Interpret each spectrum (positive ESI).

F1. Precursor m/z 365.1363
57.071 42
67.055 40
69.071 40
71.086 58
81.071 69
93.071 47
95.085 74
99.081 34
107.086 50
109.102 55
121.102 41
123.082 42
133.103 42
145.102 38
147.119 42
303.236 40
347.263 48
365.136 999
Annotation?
Tentative composition C20H22NaO5+. This scan alone may not settle the call. RT = 311 s.
Peaks:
- m/z 365.136 C20H22NaO5+ (precursor)
- m/z 145.102 C11H13+
- m/z 133.103 C10H13+
- m/z 123.082 C8H11O+
- m/z 121.102 C9H13+
- m/z 109.102 C8H13+
- m/z 107.086 C8H11+
- m/z 99.081 C6H11O+
- m/z 95.085 C7H11+
- m/z 93.071 C7H9+
- m/z 81.071 C6H9+
- m/z 71.086 C5H11+
- m/z 69.071 C5H9+
- m/z 67.055 C5H7+
- m/z 57.071 C4H9+

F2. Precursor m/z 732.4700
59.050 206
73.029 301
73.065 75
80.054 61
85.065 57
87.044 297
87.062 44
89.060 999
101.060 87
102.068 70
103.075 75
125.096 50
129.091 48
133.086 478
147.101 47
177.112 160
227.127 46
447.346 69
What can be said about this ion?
Small ions: 89.060 C4H9O2+, 87.044 C4H7O2+, 73.029 C3H5O2+, 59.050 C3H7O+. RT = 311 s

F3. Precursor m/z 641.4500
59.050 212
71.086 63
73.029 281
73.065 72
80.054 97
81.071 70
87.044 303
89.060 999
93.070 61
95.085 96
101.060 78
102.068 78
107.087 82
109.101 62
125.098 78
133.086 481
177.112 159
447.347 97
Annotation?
Small ions: 109.101 C8H13+, 107.087 C8H11+, 89.060 C4H9O2+, 87.044 C4H7O2+, 81.071 C6H9+, 73.029 C3H5O2+, 71.086 C5H11+, 59.050 C3H7O+. RT = 312 s

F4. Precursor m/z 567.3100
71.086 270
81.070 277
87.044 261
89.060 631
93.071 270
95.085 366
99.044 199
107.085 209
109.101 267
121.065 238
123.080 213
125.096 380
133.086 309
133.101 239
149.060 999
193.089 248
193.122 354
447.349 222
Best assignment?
Tentative composition C28H48NaO10+. RT = 314 s.
Peaks:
- m/z 193.122 C12H17O2+
- m/z 149.060 C9H9O2+
- m/z 133.101 C10H13+
- m/z 133.086 C6H13O3+
- m/z 123.080 C8H11O+
- m/z 121.065 C8H9O+
- m/z 109.101 C8H13+
- m/z 107.085 C8H11+
- m/z 99.044 C5H7O2+
- m/z 95.085 C7H11+
- m/z 93.071 C7H9+
- m/z 89.060 C4H9O2+
- m/z 87.044 C4H7O2+
- m/z 81.070 C6H9+
- m/z 71.086 C5H11+

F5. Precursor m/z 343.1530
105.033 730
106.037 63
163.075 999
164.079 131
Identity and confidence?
Tentatively Di(propylene glycol) dibenzoate, CC(COCC(C)OC(=O)c1ccccc1)OC(=O)c1ccccc1 (C20H22O5, [M+H]+). Class: Benzene and substituted derivatives. RT = 314 s.
Peaks:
- m/z 163.075 C10H11O2+ (C10H12O3 lost)
- m/z 105.033 C7H5O+
Possible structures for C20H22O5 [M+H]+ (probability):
- Di(propylene glycol) dibenzoate, CC(COCC(C)OC(=O)c1ccccc1)OC(=O)c1ccccc1 (0.61)
- 2-(2-benzoyloxypropoxy)propyl benzoate, CC(COC(=O)c1ccccc1)OCC(C)OC(=O)c1ccccc1 (0.11)
- 3-(3-benzoyloxypropoxy)propyl benzoate, O=C(OCCCOCCCOC(=O)c1ccccc1)c1ccccc1 (0.10)
- 2-(1-benzoyloxypropan-2-yloxy)propyl benzoate, CC(COC(=O)c1ccccc1)OC(C)COC(=O)c1ccccc1 (0.09)
- not listed (0.09)

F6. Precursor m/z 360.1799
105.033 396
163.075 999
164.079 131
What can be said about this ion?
Tentatively Di(propylene glycol) dibenzoate, CC(COCC(C)OC(=O)c1ccccc1)OC(=O)c1ccccc1 (C20H22O5, [M+NH4]+). RT = 314 s.
Peaks:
- m/z 163.075 C10H11O2+ (C10H15NO3 lost)
- m/z 105.033 C7H5O+
Possible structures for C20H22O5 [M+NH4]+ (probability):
- Di(propylene glycol) dibenzoate, CC(COCC(C)OC(=O)c1ccccc1)OC(=O)c1ccccc1 (0.63)
- 2-(2-benzoyloxypropoxy)propyl benzoate, CC(COC(=O)c1ccccc1)OCC(C)OC(=O)c1ccccc1 (0.14)
- 2-(1-benzoyloxypropan-2-yloxy)propyl benzoate, CC(COC(=O)c1ccccc1)OC(C)COC(=O)c1ccccc1 (0.06)
- 3-(3-benzoyloxypropoxy)propyl benzoate, O=C(OCCCOCCCOC(=O)c1ccccc1)c1ccccc1 (0.04)
- not listed (0.13)

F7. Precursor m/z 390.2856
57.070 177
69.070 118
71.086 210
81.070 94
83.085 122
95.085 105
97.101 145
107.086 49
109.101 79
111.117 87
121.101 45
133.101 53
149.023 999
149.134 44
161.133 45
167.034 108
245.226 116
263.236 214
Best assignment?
C20H40NO6+; most likely C20H36O6 as [M+NH4]+. No structure assigned. This scan alone may not settle the call. RT = 316 s.
Peaks:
- m/z 263.236 C18H31O+ (C2H9NO5 lost)
- m/z 245.226 C18H29+ (C2H11NO6 lost)
- m/z 167.034 C8H7O4+
- m/z 161.133 C12H17+
- m/z 149.023 C8H5O3+
- m/z 133.101 C10H13+
- m/z 121.101 C9H13+
- m/z 111.117 C8H15+
- m/z 109.101 C8H13+
- m/z 107.086 C8H11+
- m/z 97.101 C7H13+
- m/z 95.085 C7H11+
- m/z 83.085 C6H11+
- m/z 81.070 C6H9+
- m/z 71.086 C5H11+
- m/z 69.070 C5H9+
- m/z 57.070 C4H9+

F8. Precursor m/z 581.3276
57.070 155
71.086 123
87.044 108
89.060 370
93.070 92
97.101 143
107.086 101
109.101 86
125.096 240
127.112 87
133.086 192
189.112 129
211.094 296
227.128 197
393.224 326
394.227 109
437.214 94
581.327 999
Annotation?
Tentative composition C29H50NaO10+. RT = 316 s.
Peaks:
- m/z 581.327 C29H50NaO10+ (precursor)
- m/z 437.214 C21H34NaO8+ (C8H16O2 lost)
- m/z 227.128 C12H19O4+
- m/z 211.094 C9H16NaO4+
- m/z 189.112 C9H17O4+
- m/z 133.086 C6H13O3+
- m/z 127.112 C8H15O+
- m/z 109.101 C8H13+
- m/z 107.086 C8H11+
- m/z 97.101 C7H13+
- m/z 93.070 C7H9+
- m/z 89.060 C4H9O2+
- m/z 87.044 C4H7O2+
- m/z 71.086 C5H11+
- m/z 57.070 C4H9+

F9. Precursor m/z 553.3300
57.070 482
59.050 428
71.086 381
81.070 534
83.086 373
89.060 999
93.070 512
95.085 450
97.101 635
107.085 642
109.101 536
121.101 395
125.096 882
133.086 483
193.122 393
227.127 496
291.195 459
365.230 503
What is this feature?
Tentative composition C28H50NaO9+. RT = 316 s.
Peaks:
- m/z 193.122 C12H17O2+
- m/z 133.086 C6H13O3+
- m/z 121.101 C9H13+
- m/z 109.101 C8H13+
- m/z 107.085 C8H11+
- m/z 97.101 C7H13+
- m/z 95.085 C7H11+
- m/z 93.070 C7H9+
- m/z 89.060 C4H9O2+
- m/z 83.086 C6H11+
- m/z 81.070 C6H9+
- m/z 71.086 C5H11+
- m/z 59.050 C3H7O+
- m/z 57.070 C4H9+

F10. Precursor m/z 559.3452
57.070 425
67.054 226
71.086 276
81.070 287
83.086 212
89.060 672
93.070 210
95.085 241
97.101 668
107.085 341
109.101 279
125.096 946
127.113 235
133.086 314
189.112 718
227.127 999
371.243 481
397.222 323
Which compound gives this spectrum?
Tentative composition C29H51O10+. RT = 317 s.
Peaks:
- m/z 397.222 C21H33O7+ (C8H18O3 lost)
- m/z 371.243 C20H35O6+ (C9H16O4 lost)
- m/z 227.127 C12H19O4+
- m/z 189.112 C9H17O4+
- m/z 133.086 C6H13O3+
- m/z 127.113 C8H15O+
- m/z 109.101 C8H13+
- m/z 107.085 C8H11+
- m/z 97.101 C7H13+
- m/z 95.085 C7H11+
- m/z 93.070 C7H9+
- m/z 89.060 C4H9O2+
- m/z 83.086 C6H11+
- m/z 81.070 C6H9+
- m/z 71.086 C5H11+
- m/z 67.054 C5H7+
- m/z 57.070 C4H9+

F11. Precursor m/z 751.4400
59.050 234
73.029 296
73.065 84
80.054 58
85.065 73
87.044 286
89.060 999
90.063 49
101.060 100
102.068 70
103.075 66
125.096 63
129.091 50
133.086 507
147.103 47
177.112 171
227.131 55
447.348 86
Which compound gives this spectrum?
Small ions: 89.060 C4H9O2+, 87.044 C4H7O2+, 73.029 C3H5O2+, 59.050 C3H7O+. Ranked ion formulas (unconfirmed): C44H63O10+ (score 0.14, explains 87%). RT = 317 s

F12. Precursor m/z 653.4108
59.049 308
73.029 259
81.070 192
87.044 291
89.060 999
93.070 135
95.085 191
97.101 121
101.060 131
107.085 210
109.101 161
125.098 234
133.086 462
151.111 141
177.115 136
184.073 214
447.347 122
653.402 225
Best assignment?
Small ions: 109.101 C8H13+, 107.085 C8H11+, 97.101 C7H13+, 95.085 C7H11+, 89.060 C4H9O2+, 87.044 C4H7O2+, 81.070 C6H9+, 73.029 C3H5O2+, 59.049 C3H7O+. RT = 317 s

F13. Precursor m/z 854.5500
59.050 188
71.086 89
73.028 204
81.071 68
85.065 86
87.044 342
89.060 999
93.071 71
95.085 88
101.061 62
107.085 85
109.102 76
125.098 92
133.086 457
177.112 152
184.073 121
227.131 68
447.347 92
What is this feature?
Small ions: 109.102 C8H13+, 107.085 C8H11+, 101.061 C5H9O2+, 95.085 C7H11+, 93.071 C7H9+, 89.060 C4H9O2+, 87.044 C4H7O2+, 81.071 C6H9+, 73.028 C3H5O2+, 71.086 C5H11+, 59.050 C3H7O+. RT = 318 s

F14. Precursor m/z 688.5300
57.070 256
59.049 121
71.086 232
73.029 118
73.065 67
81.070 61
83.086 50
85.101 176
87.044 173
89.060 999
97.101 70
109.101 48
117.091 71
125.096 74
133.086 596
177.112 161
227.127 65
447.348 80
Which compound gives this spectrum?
Small ions: 97.101 C7H13+, 89.060 C4H9O2+, 87.044 C4H7O2+, 85.101 C6H13+, 83.086 C6H11+, 81.070 C6H9+, 73.029 C3H5O2+, 71.086 C5H11+, 59.049 C3H7O+, 57.070 C4H9+. RT = 318 s

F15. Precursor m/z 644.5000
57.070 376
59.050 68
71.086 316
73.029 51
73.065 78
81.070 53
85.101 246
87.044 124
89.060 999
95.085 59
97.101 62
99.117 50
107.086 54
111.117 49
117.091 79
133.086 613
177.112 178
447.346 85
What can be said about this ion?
Tentative composition C32H70NO11+. This scan alone may not settle the call. RT = 318 s.
Peaks:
- m/z 177.112 C8H17O4+
- m/z 133.086 C6H13O3+
- m/z 117.091 C6H13O2+
- m/z 111.117 C8H15+
- m/z 107.086 C8H11+
- m/z 99.117 C7H15+
- m/z 97.101 C7H13+
- m/z 95.085 C7H11+
- m/z 89.060 C4H9O2+
- m/z 87.044 C4H7O2+
- m/z 85.101 C6H13+
- m/z 81.070 C6H9+
- m/z 73.065 C4H9O+
- m/z 73.029 C3H5O2+
- m/z 71.086 C5H11+
- m/z 59.050 C3H7O+
- m/z 57.070 C4H9+
Possible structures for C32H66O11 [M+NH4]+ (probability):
- CCCCCCCCCCCCOCCOCCOCCOCCOCCOCCOCCOCCOCCOCCO (0.20)
- CC(C)CC(C)CC(CC(C)C)OCCOCCOCCOCCOCCOCCOCCOCCOCCOCCO (0.03)
- not listed (0.77)

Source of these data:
Sample origin: Homo sapiens
Instrument: Q Exactive
Study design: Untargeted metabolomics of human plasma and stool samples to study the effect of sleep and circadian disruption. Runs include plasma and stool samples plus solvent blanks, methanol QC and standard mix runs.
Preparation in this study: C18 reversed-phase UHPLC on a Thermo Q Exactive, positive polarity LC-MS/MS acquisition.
Material: feces
Method: C18 RP-UHPLC, positive mode, Q Exactive
Title: ONR HumanStudy
MassIVE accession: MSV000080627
